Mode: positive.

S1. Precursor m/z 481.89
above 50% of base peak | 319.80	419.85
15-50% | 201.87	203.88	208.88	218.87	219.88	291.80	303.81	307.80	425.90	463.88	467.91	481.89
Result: Reads as inorganic or metal-containing ion.

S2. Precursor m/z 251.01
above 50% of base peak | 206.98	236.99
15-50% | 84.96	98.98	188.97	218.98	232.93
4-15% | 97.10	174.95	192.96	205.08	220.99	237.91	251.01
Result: Reads as inorganic or metal-containing ion.

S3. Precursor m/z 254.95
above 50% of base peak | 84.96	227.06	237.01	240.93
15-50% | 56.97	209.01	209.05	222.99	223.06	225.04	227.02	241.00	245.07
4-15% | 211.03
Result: Best ion formula, uncertain: C7H6Cl3N2O2+.

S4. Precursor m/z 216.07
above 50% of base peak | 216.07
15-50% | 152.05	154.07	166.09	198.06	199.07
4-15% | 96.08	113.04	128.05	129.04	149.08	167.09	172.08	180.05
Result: Best ion formula, uncertain: C9H14NO3S+. This ion alone may not settle the call.

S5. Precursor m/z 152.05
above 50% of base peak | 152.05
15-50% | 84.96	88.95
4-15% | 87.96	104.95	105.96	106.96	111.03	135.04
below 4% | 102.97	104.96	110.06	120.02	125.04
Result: Best ion formula, uncertain: C8H10NS+. Possibly formed in the source.

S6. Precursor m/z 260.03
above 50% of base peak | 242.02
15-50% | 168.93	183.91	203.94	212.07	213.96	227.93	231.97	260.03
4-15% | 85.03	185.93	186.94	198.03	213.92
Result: Reads as inorganic or metal-containing ion.

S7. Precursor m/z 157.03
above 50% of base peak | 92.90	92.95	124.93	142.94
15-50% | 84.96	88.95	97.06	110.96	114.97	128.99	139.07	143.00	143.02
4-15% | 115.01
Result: Reads as inorganic or metal-containing ion.

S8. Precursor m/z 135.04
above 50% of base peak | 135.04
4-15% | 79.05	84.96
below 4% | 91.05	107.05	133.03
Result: Best ion formula, uncertain: C8H7O2+.

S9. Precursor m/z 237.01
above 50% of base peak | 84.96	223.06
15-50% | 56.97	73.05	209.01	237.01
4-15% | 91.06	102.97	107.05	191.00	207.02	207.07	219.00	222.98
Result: Reads as siloxane background ion.

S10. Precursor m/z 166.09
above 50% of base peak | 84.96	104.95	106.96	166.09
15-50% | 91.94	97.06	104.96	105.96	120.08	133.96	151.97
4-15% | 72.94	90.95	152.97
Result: C9H12NO2+; most likely C9H11NO2 as [M+H]+. No structure assigned.

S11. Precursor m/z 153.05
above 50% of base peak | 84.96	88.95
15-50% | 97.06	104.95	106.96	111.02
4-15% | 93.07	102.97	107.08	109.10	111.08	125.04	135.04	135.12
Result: Best ion formula, uncertain: C8H9O3+. This ion alone may not settle the call.

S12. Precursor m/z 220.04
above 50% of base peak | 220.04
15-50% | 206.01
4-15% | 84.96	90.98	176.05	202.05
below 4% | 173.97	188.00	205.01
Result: Best ion formula, uncertain: C9H11NNaO2S+. This ion alone may not settle the call.

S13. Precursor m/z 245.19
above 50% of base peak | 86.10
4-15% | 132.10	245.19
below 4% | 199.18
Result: [M+H]+ of C12H24N2O3; a weak lead is H-Leu-Ile-OH, CCC(C)C(NC(=O)C(N)CC(C)C)C(=O)O or something close to it. Likely class: Carboxylic acids and derivatives.
Structure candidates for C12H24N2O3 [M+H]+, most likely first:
Isoleucylisoleucine, CCC(C)C(N)C(=O)NC(C(=O)O)C(C)CC 0.06
Leucylleucine, CC(C)CC(N)C(=O)NC(CC(C)C)C(=O)O 0.05
H-Leu-Ile-OH, CCC(C)C(NC(=O)C(N)CC(C)C)C(=O)O 0.05
H-Ile-Leu-OH, CCC(C)C(N)C(=O)NC(CC(C)C)C(=O)O 0.04
not listed 0.80

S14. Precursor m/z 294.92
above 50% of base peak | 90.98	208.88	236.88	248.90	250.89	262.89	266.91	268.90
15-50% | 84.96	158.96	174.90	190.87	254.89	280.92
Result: Reads as inorganic or metal-containing ion.

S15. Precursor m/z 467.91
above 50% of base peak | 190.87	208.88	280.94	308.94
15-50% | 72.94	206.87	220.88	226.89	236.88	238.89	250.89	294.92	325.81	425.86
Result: Reads as inorganic or metal-containing ion.

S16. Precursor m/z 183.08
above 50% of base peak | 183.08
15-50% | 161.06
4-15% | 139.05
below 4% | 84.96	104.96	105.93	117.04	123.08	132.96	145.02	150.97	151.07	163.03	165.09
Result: Best ion formula, uncertain: C6H16O4P+. The call may need more than this one scan.

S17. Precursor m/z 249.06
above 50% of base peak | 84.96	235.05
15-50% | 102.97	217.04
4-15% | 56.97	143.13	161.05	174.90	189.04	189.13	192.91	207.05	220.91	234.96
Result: Likely calcium adduct ion: CaC8H17O6+.

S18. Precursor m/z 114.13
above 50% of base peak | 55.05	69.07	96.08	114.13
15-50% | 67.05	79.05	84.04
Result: The ion is C7H16N+.

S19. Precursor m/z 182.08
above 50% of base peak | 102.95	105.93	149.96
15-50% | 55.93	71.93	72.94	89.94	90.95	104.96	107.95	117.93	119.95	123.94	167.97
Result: Best ion formula, uncertain: C7H13NNaO3+. This ion alone may not settle the call.

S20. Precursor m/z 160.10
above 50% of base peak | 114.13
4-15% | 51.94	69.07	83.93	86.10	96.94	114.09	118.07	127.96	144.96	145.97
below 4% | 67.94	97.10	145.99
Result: Best ion formula, uncertain: C7H14NO3+.

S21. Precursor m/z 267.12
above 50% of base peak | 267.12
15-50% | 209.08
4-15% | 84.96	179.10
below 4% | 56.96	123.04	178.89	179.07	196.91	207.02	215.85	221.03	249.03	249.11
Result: The ion is C12H20NaO5+.

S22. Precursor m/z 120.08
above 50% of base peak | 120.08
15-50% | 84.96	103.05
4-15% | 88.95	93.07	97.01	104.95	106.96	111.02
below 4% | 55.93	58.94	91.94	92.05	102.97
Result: The ion is C8H10N+. Possibly formed in the source.

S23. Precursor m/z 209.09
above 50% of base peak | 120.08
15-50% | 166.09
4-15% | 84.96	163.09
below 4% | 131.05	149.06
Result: [M+H]+ of C10H12N2O3, probably N-carbamoylphenylalanine, NC(=O)NC(Cc1ccccc1)C(=O)O. Likely class: Carboxylic acids and derivatives.
Structure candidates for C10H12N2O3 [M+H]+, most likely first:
N-carbamoylphenylalanine, NC(=O)NC(Cc1ccccc1)C(=O)O 0.75
not listed 0.25

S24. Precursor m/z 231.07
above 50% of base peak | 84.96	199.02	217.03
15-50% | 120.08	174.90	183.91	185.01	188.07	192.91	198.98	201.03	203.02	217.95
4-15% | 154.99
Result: The ion is C10H12N2NaO3+. This ion alone may not settle the call.

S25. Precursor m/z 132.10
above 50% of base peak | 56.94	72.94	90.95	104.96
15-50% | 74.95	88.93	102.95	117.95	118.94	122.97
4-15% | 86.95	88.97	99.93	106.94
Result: Reads as inorganic or metal-containing ion.

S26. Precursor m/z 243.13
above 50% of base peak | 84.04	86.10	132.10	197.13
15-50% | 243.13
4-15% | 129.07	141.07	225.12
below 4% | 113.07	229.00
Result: C11H19N2O4+; most likely C11H18N2O4 as [M+H]+. No structure assigned. Likely class: Carboxylic acids and derivatives.
Structure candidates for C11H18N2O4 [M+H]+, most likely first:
3-(5-butan-2-yl-3,6-dioxopiperazin-2-yl)propanoic acid, CCC(C)C1NC(=O)C(CCC(=O)O)NC1=O 0.07
PyroglutamylIsoleucine, CCC(C)C(NC(=O)C1CCC(=O)N1)C(=O)O 0.06
Pyroglutamylleucine, CC(C)CC(NC(=O)C1CCC(=O)N1)C(=O)O 0.05
not listed 0.82

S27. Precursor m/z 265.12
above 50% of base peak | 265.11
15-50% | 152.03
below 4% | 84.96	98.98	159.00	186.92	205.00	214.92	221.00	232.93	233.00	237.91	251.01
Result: C11H18N2NaO4+; most likely C11H18N2O4 as [M+Na]+. No structure assigned. This ion alone may not settle the call.

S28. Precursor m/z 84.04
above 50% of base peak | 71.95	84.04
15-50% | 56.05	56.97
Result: Best ion formula, uncertain: C4H6NO+. The call may need more than this one scan.

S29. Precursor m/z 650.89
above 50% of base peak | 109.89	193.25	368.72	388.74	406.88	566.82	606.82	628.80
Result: Reads as inorganic or metal-containing ion.
